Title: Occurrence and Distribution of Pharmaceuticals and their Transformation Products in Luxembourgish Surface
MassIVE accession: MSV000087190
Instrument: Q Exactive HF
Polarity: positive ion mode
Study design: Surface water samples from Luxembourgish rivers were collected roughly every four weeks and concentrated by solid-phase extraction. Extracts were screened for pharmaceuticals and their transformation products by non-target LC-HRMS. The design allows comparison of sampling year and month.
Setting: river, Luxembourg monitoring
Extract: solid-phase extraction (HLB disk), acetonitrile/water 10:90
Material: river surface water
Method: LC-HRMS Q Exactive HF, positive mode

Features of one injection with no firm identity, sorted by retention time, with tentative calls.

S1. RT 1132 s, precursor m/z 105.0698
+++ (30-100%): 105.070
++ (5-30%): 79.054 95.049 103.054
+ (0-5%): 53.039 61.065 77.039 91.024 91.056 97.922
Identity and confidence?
Ion formula C8H9+; adduct and structure open.

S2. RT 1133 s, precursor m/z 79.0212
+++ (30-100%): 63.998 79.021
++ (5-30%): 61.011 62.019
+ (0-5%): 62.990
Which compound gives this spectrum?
Best structure, with high confidence: Dimethyl sulfoxide, C[S+](C)[O-] (C2H6OS, [M+H]+).
Annotated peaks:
m/z 79.021 C2H7OS+ precursor
m/z 61.011 C2H5S+ (H2O lost)
Chance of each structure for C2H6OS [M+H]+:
Dimethyl sulfoxide, C[S+](C)[O-]: 0.90
something else: 0.10

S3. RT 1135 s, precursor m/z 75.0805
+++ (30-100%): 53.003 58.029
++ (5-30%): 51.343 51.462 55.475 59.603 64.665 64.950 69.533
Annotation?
C4H11O+; most likely C4H10O as [M+H]+. No structure assigned.

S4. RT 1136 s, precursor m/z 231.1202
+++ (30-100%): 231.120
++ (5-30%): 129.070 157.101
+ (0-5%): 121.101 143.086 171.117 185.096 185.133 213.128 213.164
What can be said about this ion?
Formula candidates: C15H19S+, score 0.60. Under C15H19S+: fragment formulas: 185.133 C14H17+, 171.117 C13H15+, 157.101 C12H13+, 143.086 C11H11+, 129.070 C10H9+, 121.101 C9H13+.

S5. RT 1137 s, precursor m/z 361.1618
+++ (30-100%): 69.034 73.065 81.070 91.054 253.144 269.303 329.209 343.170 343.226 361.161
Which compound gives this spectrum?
Best ion formula, uncertain: C18H26NaO6+.
Annotated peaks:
m/z 361.161 C18H26NaO6+ precursor
m/z 253.144 C14H21O4+ (C4H5NaO2 lost)
m/z 91.054 C7H7+
m/z 81.070 C6H9+
m/z 73.065 C4H9O+
m/z 69.034 C4H5O+
Chance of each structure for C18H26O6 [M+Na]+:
Trimethylolpropane trimethacrylate, C=C(C)C(=O)OCC(CC)(COC(=O)C(=C)C)COC(=O)C(=C)C: 0.25
2,2-bis[[(E)-but-2-enoyl]oxymethyl]butyl (E)-but-2-enoate, CC=CC(=O)OCC(CC)(COC(=O)C=CC)COC(=O)C=CC: 0.10
something else: 0.65

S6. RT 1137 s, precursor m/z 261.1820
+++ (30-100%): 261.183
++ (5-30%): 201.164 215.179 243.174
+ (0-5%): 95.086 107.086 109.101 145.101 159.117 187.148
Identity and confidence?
By mass alone: 109.101 C8H13+, 107.086 C8H11+, 95.086 C7H11+.

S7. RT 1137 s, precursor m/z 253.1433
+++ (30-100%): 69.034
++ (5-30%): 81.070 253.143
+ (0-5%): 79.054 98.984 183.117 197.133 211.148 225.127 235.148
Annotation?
C14H21O4+; most likely C14H20O4 as [M+H]+. No structure assigned. Class: Carboxylic acids and derivatives.
Annotated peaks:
m/z 253.143 C14H21O4+ precursor
m/z 81.070 C6H9+ (C8H12O4 lost)
m/z 69.034 C4H5O+ (C10H16O3 lost)

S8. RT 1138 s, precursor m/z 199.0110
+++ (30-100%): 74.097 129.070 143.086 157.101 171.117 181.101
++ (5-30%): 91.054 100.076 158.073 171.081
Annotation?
Probably not a sample metabolite as such: nickel adduct ion, NiC4H13O5+. This scan alone may not settle the call.

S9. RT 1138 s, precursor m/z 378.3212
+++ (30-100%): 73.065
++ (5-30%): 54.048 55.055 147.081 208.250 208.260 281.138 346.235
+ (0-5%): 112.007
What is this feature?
Best ion formula, uncertain: C20H44NO5+. This scan alone may not settle the call.
Annotated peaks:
m/z 147.081 C10H11O+
m/z 73.065 C4H9O+
m/z 55.055 C4H7+
Chance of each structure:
2-hydroxybutyl 9,10-dihydroxyhexadecanoate, CCCCCCC(O)C(O)CCCCCCCC(=O)OCC(O)CC as [M+NH4]+: 0.09
2-hydroxybutyl 10,16-dihydroxyhexadecanoate, CCC(O)COC(=O)CCCCCCCCC(O)CCCCCCO as [M+NH4]+: 0.05
1-[bis(4-hydroxybutoxy)amino]dodecan-2-ol, CCCCCCCCCCC(O)CN(OCCCCO)OCCCCO as [M+H]+: 0.03
something else: 0.83

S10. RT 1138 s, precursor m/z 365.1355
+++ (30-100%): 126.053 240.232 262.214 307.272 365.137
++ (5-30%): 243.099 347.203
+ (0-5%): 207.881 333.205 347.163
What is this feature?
Best ion formula, uncertain: C20H22NaO5+. Another ion of the same compound would help confirm this.

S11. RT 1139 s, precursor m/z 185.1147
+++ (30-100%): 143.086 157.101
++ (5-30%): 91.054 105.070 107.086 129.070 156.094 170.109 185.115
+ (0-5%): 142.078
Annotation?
Unassigned.

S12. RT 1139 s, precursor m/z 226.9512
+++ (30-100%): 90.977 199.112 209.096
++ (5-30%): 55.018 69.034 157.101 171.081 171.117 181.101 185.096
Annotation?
Probably not a sample metabolite as such: salt cluster ion, C3HO4F3Na3+. This scan alone may not settle the call.

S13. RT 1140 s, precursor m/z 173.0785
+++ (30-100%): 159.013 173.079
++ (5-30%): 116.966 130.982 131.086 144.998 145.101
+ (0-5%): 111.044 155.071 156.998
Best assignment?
Best ion formula, uncertain: C6H14NaO4+. Another ion of the same compound would help confirm this.

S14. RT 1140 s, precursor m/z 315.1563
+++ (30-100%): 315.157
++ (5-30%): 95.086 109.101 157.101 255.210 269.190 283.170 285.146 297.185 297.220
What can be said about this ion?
Best ion formula, uncertain: C17H24NaO4+. This scan alone may not settle the call.
Annotated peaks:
m/z 315.157 C17H24NaO4+ precursor
m/z 285.146 C16H22NaO3+ (CH2O lost)
m/z 157.101 C12H13+ (C5H11NaO4 lost)
m/z 109.101 C8H13+
m/z 95.086 C7H11+

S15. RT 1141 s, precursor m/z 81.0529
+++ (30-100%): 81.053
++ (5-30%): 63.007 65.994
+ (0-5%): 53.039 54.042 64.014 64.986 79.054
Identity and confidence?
Best ion formula, uncertain: C5H6N+. What was isolated is the M+1 isotope of that ion.

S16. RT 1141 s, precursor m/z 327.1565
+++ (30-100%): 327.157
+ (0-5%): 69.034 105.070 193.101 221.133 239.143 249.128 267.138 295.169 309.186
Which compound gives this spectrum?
Best ion formula, uncertain: C18H24NaO4+. This scan alone may not settle the call.
Annotated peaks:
m/z 327.157 C18H24NaO4+ precursor
m/z 267.138 C18H19O2+ (H5NaO2 lost)
m/z 249.128 C18H17O+ (H7NaO3 lost)
m/z 239.143 C17H19O+ (CH5NaO3 lost)
m/z 221.133 C17H17+ (CH7NaO4 lost)
m/z 193.101 C15H13+ (C3H11NaO4 lost)
m/z 105.070 C8H9+
m/z 69.034 C4H5O+
Chance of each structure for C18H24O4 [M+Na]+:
Estetrol, CC12CCC3c4ccc(O)cc4CCC3C1C(O)C(O)C2O: 0.38
something else: 0.62

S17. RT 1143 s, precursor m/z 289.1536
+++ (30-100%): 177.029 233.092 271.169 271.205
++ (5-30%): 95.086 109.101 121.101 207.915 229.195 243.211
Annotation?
Neutral losses: C4H8 to 233.092. By mass alone: 121.101 C9H13+, 109.101 C8H13+, 95.086 C7H11+.

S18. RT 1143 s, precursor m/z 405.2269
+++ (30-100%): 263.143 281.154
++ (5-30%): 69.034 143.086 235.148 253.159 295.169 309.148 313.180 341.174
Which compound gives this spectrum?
C23H33O6+; most likely C23H32O6 as [M+H]+. No structure assigned.

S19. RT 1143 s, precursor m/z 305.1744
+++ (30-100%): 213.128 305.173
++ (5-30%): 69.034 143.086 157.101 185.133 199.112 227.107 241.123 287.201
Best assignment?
Best ion formula, uncertain: C18H25O4+.
Annotated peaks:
m/z 305.173 C18H25O4+ precursor
m/z 241.123 C16H17O2+ (C2H8O2 lost)
m/z 227.107 C15H15O2+ (C3H10O2 lost)
m/z 213.128 C15H17O+ (C3H8O3 lost)
m/z 199.112 C14H15O+ (C4H10O3 lost)
m/z 185.133 C14H17+ (C4H8O4 lost)
m/z 157.101 C12H13+ (C6H12O4 lost)
m/z 143.086 C11H11+ (C7H14O4 lost)
m/z 69.034 C4H5O+

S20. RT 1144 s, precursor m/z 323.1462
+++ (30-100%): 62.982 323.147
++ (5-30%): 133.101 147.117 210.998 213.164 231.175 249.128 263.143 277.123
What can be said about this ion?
By mass alone: 147.117 C11H15+, 133.101 C10H13+.

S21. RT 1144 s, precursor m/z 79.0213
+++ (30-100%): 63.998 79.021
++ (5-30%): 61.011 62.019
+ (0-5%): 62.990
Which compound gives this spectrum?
Best structure, with high confidence: Dimethyl sulfoxide, C[S+](C)[O-] (C2H6OS, [M+H]+).
Annotated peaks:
m/z 79.021 C2H7OS+ precursor
m/z 61.011 C2H5S+ (H2O lost)
Chance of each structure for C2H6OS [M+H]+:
Dimethyl sulfoxide, C[S+](C)[O-]: 0.90
something else: 0.10

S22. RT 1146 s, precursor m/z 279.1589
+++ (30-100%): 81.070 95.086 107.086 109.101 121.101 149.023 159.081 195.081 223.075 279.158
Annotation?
C16H23O4+; most likely C16H22O4 as [M+H]+. No structure assigned.
Annotated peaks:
m/z 279.158 C16H23O4+ precursor
m/z 195.081 C14H11O+ (C2H12O3 lost)
m/z 159.081 C11H11O+ (C5H12O3 lost)
m/z 149.023 C8H5O3+ (C8H18O lost)
m/z 121.101 C9H13+ (C7H10O4 lost)
m/z 109.101 C8H13+ (C8H10O4 lost)
m/z 107.086 C8H11+ (C8H12O4 lost)
m/z 95.086 C7H11+ (C9H12O4 lost)
m/z 81.070 C6H9+ (C10H14O4 lost)
Chance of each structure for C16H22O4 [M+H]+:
2-[2-(2-acetyloxypropan-2-yl)phenyl]propan-2-yl acetate, CC(=O)OC(C)(C)c1ccccc1C(C)(C)OC(C)=O: 0.04
CC(=O)OCc1c(C)c(C)c(C)c(C)c1COC(C)=O: 0.03
Dibutyl phthalate, CCCCOC(=O)c1ccccc1C(=O)OCCCC: 0.03
something else: 0.90

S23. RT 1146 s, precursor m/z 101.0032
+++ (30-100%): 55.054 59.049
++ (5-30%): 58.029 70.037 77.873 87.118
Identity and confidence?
Ion formula C2H6NaOS+; adduct and structure open. Another ion of the same compound would help confirm this.

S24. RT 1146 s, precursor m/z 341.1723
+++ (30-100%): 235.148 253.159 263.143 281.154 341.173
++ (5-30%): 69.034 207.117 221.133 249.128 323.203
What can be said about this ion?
Best ion formula, uncertain: C19H26NaO4+. Another ion of the same compound would help confirm this.
Annotated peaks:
m/z 341.173 C19H26NaO4+ precursor
m/z 281.154 C19H21O2+ (H5NaO2 lost)
m/z 263.143 C19H19O+ (H7NaO3 lost)
m/z 253.159 C18H21O+ (CH5NaO3 lost)
m/z 249.128 C18H17O+ (CH9NaO3 lost)
m/z 235.148 C18H19+ (CH7NaO4 lost)
m/z 221.133 C17H17+ (C2H9NaO4 lost)
m/z 207.117 C16H15+ (C3H11NaO4 lost)
m/z 69.034 C4H5O+

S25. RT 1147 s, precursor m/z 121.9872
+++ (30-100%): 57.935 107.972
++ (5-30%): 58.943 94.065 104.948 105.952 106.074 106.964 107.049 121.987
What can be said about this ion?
Likely inorganic or metal-containing ion.

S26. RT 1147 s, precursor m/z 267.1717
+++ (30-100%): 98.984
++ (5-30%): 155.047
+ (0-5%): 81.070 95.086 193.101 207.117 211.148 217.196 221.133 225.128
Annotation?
Formula candidates: C12H28O4P+, score 0.44.

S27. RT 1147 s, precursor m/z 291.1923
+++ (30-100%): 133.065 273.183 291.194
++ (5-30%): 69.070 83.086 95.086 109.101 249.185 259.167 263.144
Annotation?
Best ion formula, uncertain: C16H28NaO3+.
Annotated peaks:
m/z 291.194 C16H28NaO3+ precursor
m/z 273.183 C16H26NaO2+ (H2O lost)
m/z 259.167 C15H24NaO2+ (CH4O lost)
m/z 249.185 C16H25O2+ (H3NaO lost)
m/z 133.065 C9H9O+ (C7H19NaO2 lost)
m/z 109.101 C8H13+ (C8H15NaO3 lost)
m/z 95.086 C7H11+ (C9H17NaO3 lost)
m/z 83.086 C6H11+
m/z 69.070 C5H9+

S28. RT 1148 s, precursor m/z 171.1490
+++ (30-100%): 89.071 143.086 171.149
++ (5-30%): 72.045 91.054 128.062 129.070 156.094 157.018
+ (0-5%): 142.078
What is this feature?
C9H19N2O+; most likely C9H18N2O as [M+H]+. No structure assigned.

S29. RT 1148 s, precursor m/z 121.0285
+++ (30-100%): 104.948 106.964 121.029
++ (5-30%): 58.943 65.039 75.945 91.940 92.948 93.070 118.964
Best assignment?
Best ion formula, uncertain: C7H5O2+. Some main peaks are unassigned, so the spectrum may be mixed.

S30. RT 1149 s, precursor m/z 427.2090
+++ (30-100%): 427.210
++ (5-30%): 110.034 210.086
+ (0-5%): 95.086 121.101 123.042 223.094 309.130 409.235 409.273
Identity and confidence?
C23H32NaO6+; most likely C23H32O6 as [M+Na]+. No structure assigned.
Annotated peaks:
m/z 427.210 C23H32NaO6+ precursor
m/z 309.130 C14H22NaO6+ (C9H10 lost)
m/z 223.094 C10H16NaO4+
m/z 123.042 C5H8NaO2+
m/z 121.101 C9H13+
m/z 95.086 C7H11+
